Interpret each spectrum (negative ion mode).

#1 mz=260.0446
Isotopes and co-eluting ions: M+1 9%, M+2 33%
{224.068 100.0 (C9H10N3O4- (HCl lost)); 152.046 23.2 (C6H6N3O2-); 137.035 9.6 (C6H5N2O2-); 138.019 7.8 (C6H4NO3-)}
Call: [M+Cl]- of C9H11N3O4; best candidate, uncertain: 2-hydroxy-N'-(4-nitrophenyl)propanehydrazide, CC(O)C(=O)NNc1ccc([N+](=O)[O-])cc1. Likely class: Benzene and substituted derivatives. This ion alone may not settle the call. Retention 5.5 min.

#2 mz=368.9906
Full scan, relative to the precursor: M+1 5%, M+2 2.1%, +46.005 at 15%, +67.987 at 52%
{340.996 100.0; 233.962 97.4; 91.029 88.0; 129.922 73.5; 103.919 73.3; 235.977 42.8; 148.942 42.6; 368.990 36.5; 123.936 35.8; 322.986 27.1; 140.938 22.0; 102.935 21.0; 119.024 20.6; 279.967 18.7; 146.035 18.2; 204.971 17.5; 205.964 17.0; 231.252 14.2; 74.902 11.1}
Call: Likely inorganic or metal-containing ion. Retention 5.5 min.

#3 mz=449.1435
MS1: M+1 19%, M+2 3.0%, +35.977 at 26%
{224.067 100.0 (C9H10N3O4-); 152.045 34.8 (C6H6N3O2-); 137.035 15.4 (C6H5N2O2-); 138.019 10.5 (C6H4NO3-); 309.706 9.0; 439.355 7.8}
Call: Tentative composition C18H21N6O8-. This ion alone may not settle the call. Retention 5.5 min.

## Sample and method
Organism: Homo sapiens
Acquired on: Thermo Q Exactive HF hybrid Orbitrap
Material: stool
Clinical group: no peanut allergy
Method: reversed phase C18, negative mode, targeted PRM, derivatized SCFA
Time: infancy
Sample: treatment: control_infant; chromatography: Reversed phase; Acquity BEH C18 (150 x 2mm, 1.7um)
Dataset: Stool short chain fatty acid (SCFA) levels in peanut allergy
